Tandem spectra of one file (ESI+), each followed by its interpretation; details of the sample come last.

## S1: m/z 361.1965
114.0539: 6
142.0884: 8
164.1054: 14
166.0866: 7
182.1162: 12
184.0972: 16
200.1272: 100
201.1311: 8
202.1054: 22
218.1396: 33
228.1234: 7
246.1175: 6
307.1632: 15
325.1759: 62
Ion formula probably C16H29N2O7+. Confidence 0.88. Elutes at 59 s.
Peak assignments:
114.0539 C5H8NO2+
164.1054 C10H14NO+ loss of C6H15NO6
166.0866 C9H12NO2+ loss of C7H17NO5
182.1162 C10H16NO2+ loss of C6H13NO5
184.0972 C9H14NO3+ loss of C7H15NO4
200.1272 C10H18NO3+ loss of C6H11NO4
202.1054 C9H16NO4+ loss of C7H13NO3
218.1396 C10H20NO4+ loss of C6H9NO3
228.1234 C11H18NO4+ loss of C5H11NO3
307.1632 C16H23N2O4+ loss of 3 H2O
325.1759 C16H25N2O5+ loss of 2 H2O

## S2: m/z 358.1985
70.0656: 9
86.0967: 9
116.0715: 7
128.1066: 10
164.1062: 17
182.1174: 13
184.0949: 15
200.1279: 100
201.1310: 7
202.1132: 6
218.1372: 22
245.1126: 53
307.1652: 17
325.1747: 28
Ion formula probably C16H28N3O6+. This spectrum alone may not be enough to confirm it. Confidence 0.56. Elutes at 63 s.
Peak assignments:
70.0656 C4H8N+
86.0967 C5H12N+
116.0715 C5H10NO2+
128.1066 C7H14NO+
164.1062 C10H14NO+ loss of C6H14N2O5
182.1174 C10H16NO2+ loss of C6H12N2O4
184.0949 C9H14NO3+ loss of C7H14N2O3
200.1279 C10H18NO3+ loss of C6H10N2O3
218.1372 C10H20NO4+ loss of C6H8N2O2
245.1126 C10H17N2O5+ loss of C6H11NO

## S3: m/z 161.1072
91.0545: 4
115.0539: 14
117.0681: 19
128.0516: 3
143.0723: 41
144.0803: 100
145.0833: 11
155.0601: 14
[M+H]+ of C10H12N2, probably Tryptamine, NCCc1c[nH]c2ccccc12. Likely class: Indoles and derivatives. Confidence 0.83. Elutes at 74 s.
Ranked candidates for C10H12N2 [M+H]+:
0.83 Tryptamine, NCCc1c[nH]c2ccccc12
0.17 other
Peak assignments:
115.0539 C9H7+ loss of CH6N2
117.0681 C9H9+ loss of CH4N2
144.0803 C10H10N+ loss of NH3

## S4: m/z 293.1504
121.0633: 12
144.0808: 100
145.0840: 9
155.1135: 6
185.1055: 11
C15H21N2O4+; most likely C15H20N2O4 as [M+H]+. No structure assigned. Confidence 0.74. Elutes at 81 s.
Peak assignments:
121.0633 C8H9O+ loss of C7H12N2O3
144.0808 C10H10N+ loss of C5H11NO4
185.1055 C12H13N2+ loss of C3H8O4

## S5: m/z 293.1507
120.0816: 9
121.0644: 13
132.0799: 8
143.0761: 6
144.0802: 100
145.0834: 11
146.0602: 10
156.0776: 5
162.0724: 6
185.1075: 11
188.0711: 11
Ion formula probably C15H21N2O4+. Confidence 0.66. Elutes at 82 s.
Ranked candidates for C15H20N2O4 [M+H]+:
0.15 NCCc1cn(C2OC(CO)C(O)C2O)c2ccccc12 (in silico)
0.85 other
Peak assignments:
120.0816 C8H10N+ loss of C7H11NO4
121.0644 C8H9O+ loss of C7H12N2O3
132.0799 C9H10N+ loss of C6H11NO4
144.0802 C10H10N+ loss of C5H11NO4
146.0602 C9H8NO+ loss of C6H13NO3
185.1075 C12H13N2+ loss of C3H8O4
188.0711 C11H10NO2+ loss of C4H11NO2

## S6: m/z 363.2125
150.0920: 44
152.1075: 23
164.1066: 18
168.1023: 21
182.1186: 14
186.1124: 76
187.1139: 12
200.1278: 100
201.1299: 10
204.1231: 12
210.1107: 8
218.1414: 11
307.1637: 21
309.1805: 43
C16H31N2O7+; most likely C16H30N2O7 as [M+H]+. No structure assigned. Confidence 0.88. Elutes at 92 s.
Peak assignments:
150.0920 C9H12NO+
152.1075 C9H14NO+
164.1066 C10H14NO+ loss of C6H17NO6
168.1023 C9H14NO2+ loss of C7H17NO5
182.1186 C10H16NO2+ loss of C6H15NO5
186.1124 C9H16NO3+ loss of C7H15NO4
200.1278 C10H18NO3+ loss of C6H13NO4
204.1231 C9H18NO4+ loss of C7H13NO3
309.1805 C16H25N2O4+ loss of 3 H2O

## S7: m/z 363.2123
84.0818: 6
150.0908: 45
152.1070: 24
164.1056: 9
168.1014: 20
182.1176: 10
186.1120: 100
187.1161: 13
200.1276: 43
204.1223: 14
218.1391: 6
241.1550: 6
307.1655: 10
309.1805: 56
C16H31N2O7+; most likely C16H30N2O7 as [M+H]+. No structure assigned. Confidence 0.88. Elutes at 93 s.
Peak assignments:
84.0818 C5H10N+
150.0908 C9H12NO+
152.1070 C9H14NO+
164.1056 C10H14NO+ loss of C6H17NO6
168.1014 C9H14NO2+ loss of C7H17NO5
182.1176 C10H16NO2+ loss of C6H15NO5
186.1120 C9H16NO3+ loss of C7H15NO4
200.1276 C10H18NO3+ loss of C6H13NO4
204.1223 C9H18NO4+ loss of C7H13NO3
218.1391 C10H20NO4+ loss of C6H11NO3
241.1550 C12H21N2O3+ loss of C4H10O4
309.1805 C16H25N2O4+ loss of 3 H2O

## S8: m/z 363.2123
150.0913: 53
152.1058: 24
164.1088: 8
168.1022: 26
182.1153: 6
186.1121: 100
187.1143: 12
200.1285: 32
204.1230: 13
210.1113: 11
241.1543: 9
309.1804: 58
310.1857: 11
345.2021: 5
C16H31N2O7+; most likely C16H30N2O7 as [M+H]+. No structure assigned. Confidence 0.89. Elutes at 95 s.
Peak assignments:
150.0913 C9H12NO+
152.1058 C9H14NO+
168.1022 C9H14NO2+ loss of C7H17NO5
182.1153 C10H16NO2+ loss of C6H15NO5
186.1121 C9H16NO3+ loss of C7H15NO4
200.1285 C10H18NO3+ loss of C6H13NO4
204.1230 C9H18NO4+ loss of C7H13NO3
241.1543 C12H21N2O3+ loss of C4H10O4
309.1804 C16H25N2O4+ loss of 3 H2O
345.2021 C16H29N2O6+ loss of H2O

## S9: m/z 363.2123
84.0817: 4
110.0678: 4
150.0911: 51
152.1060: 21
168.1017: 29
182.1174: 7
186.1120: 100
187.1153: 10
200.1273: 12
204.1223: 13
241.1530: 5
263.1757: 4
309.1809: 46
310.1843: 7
C16H31N2O7+; most likely C16H30N2O7 as [M+H]+. No structure assigned. Confidence 0.88. Elutes at 99 s.
Peak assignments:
84.0817 C5H10N+
150.0911 C9H12NO+
152.1060 C9H14NO+
168.1017 C9H14NO2+ loss of C7H17NO5
182.1174 C10H16NO2+ loss of C6H15NO5
186.1120 C9H16NO3+ loss of C7H15NO4
200.1273 C10H18NO3+ loss of C6H13NO4
204.1223 C9H18NO4+ loss of C7H13NO3
241.1530 C12H21N2O3+ loss of C4H10O4
263.1757 C15H23N2O2+ loss of CH8O5
309.1809 C16H25N2O4+ loss of 3 H2O

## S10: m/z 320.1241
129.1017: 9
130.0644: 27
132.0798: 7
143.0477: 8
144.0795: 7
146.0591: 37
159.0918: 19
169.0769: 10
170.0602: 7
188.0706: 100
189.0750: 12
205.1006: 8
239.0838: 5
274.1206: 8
[M+H]+ of C15H17N3O5; a weak lead is aspartyltryptophan, NC(CC(=O)O)C(=O)NC(Cc1c[nH]c2ccccc12)C(=O)O or something close to it. Likely class: Carboxylic acids and derivatives. Confidence 0.62. Elutes at 106 s.
Ranked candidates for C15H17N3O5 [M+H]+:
0.62 aspartyltryptophan, NC(CC(=O)O)C(=O)NC(Cc1c[nH]c2ccccc12)C(=O)O
0.04 NC(CC(=O)NC(Cc1c[nH]c2ccccc12)C(=O)O)C(=O)O
0.34 other
Peak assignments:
129.1017 C6H13N2O+ loss of C9H5NO4
130.0644 C9H8N+ loss of C6H10N2O5
132.0798 C9H10N+ loss of C6H8N2O5
143.0477 C10H7O+ loss of C5H11N3O4
144.0795 C10H10N+ loss of C5H8N2O5
146.0591 C9H8NO+ loss of C6H10N2O4
159.0918 C10H11N2+ loss of C5H7NO5
169.0769 C11H9N2+ loss of C4H9NO5
170.0602 C11H8NO+ loss of C4H10N2O4
188.0706 C11H10NO2+ loss of C4H8N2O3
274.1206 C14H16N3O3+ loss of CH2O2

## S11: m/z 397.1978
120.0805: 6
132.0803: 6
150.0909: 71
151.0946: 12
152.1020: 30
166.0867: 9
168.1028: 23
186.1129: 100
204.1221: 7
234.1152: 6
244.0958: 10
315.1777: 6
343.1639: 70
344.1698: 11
C19H29N2O7+; most likely C19H28N2O7 as [M+H]+. No structure assigned. Confidence 0.88. Elutes at 139 s.
Peak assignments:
120.0805 C8H10N+
132.0803 C9H10N+
150.0909 C9H12NO+
166.0867 C9H12NO2+
168.1028 C9H14NO2+
186.1129 C9H16NO3+
204.1221 C9H18NO4+ loss of C10H11NO3
315.1777 C16H27O6+ loss of C3H2N2O
343.1639 C19H23N2O4+ loss of 3 H2O

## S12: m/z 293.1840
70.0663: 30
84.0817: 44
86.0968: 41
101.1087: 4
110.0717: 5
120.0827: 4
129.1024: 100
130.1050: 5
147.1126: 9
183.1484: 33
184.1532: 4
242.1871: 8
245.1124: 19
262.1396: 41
Low-mass fragments fit 86.0968 C5H12N+, 84.0817 C5H10N+, 70.0663 C4H8N+. Possible markers: 86.0968 (leucine or isoleucine immonium), 84.0817 (lysine or pipecolate immonium), 70.0663 (proline immonium). No formula scored well. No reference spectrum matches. Elutes at 170 s.

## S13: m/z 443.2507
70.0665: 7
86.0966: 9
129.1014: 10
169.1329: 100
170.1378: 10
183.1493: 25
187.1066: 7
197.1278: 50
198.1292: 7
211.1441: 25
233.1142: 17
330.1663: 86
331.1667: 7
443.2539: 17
C20H35N4O7+; most likely C20H34N4O7 as [M+H]+. No structure assigned. Confidence 0.89. Elutes at 170 s.
Ranked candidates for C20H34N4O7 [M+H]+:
0.08 CCC(C)C(N)C(=O)N1CCCC1C(=O)NC(C(=O)NC(CC(=O)O)C(=O)O)C(C)C (in silico)
0.05 CC(C)CC(N)C(=O)N1CCCC1C(=O)NC(C(=O)NC(CC(=O)O)C(=O)O)C(C)C (in silico)
0.87 other
Peak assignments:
70.0665 C4H8N+
86.0966 C5H12N+
129.1014 C6H13N2O+
169.1329 C9H17N2O+
183.1493 C10H19N2O+
187.1066 C8H15N2O3+
197.1278 C10H17N2O2+
211.1441 C11H19N2O2+

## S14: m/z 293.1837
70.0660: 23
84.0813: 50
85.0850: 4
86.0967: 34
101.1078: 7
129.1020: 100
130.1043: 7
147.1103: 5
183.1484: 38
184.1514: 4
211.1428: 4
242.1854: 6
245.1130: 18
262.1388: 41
Low-mass fragments fit 101.1078 C5H13N2+, 86.0967 C5H12N+, 84.0813 C5H10N+, 70.0660 C4H8N+. Possible markers: 86.0967 (leucine or isoleucine immonium), 84.0813 (lysine or pipecolate immonium), 70.0660 (proline immonium). No formula scored well. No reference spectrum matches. Elutes at 173 s.

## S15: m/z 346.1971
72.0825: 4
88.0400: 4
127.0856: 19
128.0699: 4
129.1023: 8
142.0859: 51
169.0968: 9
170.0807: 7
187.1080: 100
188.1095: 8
[M+H]+ of C15H27N3O6; a weak lead is Asp-Val-Leu, CC(C)CC(NC(=O)C(NC(=O)C(N)CC(=O)O)C(C)C)C(=O)O or something close to it. Confidence 0.51. Elutes at 174 s.
Ranked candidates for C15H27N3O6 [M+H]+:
0.18 Asp-Val-Leu, CC(C)CC(NC(=O)C(NC(=O)C(N)CC(=O)O)C(C)C)C(=O)O
0.08 Asp-Val-Ile, CCC(C)C(NC(=O)C(NC(=O)C(N)CC(=O)O)C(C)C)C(=O)O
0.74 other
Peak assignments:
127.0856 C6H11N2O+
128.0699 C6H10NO2+
129.1023 C6H13N2O+
142.0859 C7H12NO2+
169.0968 C8H13N2O2+ loss of C7H15NO4
170.0807 C8H12NO3+ loss of C7H16N2O3
187.1080 C8H15N2O3+ loss of C7H13NO3

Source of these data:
Source given for the study: food metagenome
Acquired on: maXis
This injection: material: Chuck_roast_raw
Study: Qemistree Food data set with inputs
Tags: food, metabolome, Global FoodOmics
